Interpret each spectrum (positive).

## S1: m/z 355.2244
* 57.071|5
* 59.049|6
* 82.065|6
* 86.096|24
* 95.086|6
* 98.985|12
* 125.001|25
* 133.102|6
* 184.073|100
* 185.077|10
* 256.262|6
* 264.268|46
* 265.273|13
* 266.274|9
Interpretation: Low-mass fragments fit 133.102 C10H13+, 95.086 C7H11+, 86.096 C5H12N+, 82.065 C5H8N+, 59.049 C3H7O+. Formula: undetermined. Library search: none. Retention time: 651 s.

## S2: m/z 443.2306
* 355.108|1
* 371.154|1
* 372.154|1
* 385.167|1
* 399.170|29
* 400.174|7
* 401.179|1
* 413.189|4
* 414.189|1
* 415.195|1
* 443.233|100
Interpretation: Ion formula probably C28H31N2O3+. This spectrum alone may not be enough to confirm it. Retention time: 417 s.
Annotated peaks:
- m/z 399.170 C25H23N2O3+
- m/z 443.233 C28H31N2O3+ (precursor)

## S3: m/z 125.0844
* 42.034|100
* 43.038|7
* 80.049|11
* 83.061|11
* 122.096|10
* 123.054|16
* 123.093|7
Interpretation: Low-mass fragments fit 83.061 C4H7N2+, 80.049 C5H6N+, 42.034 C2H4N+. Formula: undetermined. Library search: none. Retention time: 848 s.

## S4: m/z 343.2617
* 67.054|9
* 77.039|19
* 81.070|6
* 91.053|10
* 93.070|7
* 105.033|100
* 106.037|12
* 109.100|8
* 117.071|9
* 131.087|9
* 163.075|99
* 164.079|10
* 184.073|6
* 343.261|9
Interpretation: Formula candidates: C23H35O2+ (58% of fragment height). Assuming C23H35O2+: assigned ions: 163.075 C10H11O2+, 117.071 C9H9+, 109.100 C8H13+, 105.033 C7H5O+, 93.070 C7H9+, 81.070 C6H9+, 77.039 C6H5+, 67.054 C5H7+. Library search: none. Retention time: 641 s.

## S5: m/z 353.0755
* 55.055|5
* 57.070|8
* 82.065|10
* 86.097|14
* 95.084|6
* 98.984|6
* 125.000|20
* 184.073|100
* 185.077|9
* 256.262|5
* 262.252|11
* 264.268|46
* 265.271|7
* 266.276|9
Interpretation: Low-mass fragments fit 86.097 C5H12N+, 82.065 C5H8N+, 57.070 C4H9+, 55.055 C4H7+. Formula: undetermined. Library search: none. Retention time: 642 s.

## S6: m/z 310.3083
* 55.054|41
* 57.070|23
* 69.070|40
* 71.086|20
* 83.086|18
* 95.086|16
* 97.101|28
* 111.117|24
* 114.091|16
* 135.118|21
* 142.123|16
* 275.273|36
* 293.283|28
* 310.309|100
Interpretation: A weak lead: FA 20:1 amide, C20H39NO, [M+H]+. Retention time: 638 s.
Annotated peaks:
- m/z 55.054 C4H7+
- m/z 57.070 C4H9+
- m/z 69.070 C5H9+
- m/z 71.086 C5H11+
- m/z 83.086 C6H11+
- m/z 95.086 C7H11+
- m/z 97.101 C7H13+
- m/z 111.117 C8H15+
- m/z 114.091 C6H12NO+
- m/z 135.118 C10H15+
- m/z 142.123 C8H16NO+
- m/z 275.273 C20H35+
- m/z 293.283 C20H37O+
- m/z 310.309 C20H40NO+ (precursor)

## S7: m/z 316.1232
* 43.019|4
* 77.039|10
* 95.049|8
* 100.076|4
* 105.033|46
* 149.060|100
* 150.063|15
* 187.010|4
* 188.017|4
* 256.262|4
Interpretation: Low-mass fragments fit 95.049 C6H7O+, 77.039 C6H5+. Formula: undetermined. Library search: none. Retention time: 853 s.

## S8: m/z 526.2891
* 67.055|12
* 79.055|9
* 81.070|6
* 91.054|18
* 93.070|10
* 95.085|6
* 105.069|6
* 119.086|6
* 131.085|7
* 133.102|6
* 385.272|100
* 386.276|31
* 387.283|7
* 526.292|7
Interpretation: Composition C27H45NO7P+; not identified further. Retention time: 879 s.

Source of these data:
Sample origin: Mus musculus
Mass spectrometer: impact II
Method: reversed-phase C18, positive mode, Impact II QTOF
Material: kidney
Study: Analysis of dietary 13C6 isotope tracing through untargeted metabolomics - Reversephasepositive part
Tags: Kidney
Repository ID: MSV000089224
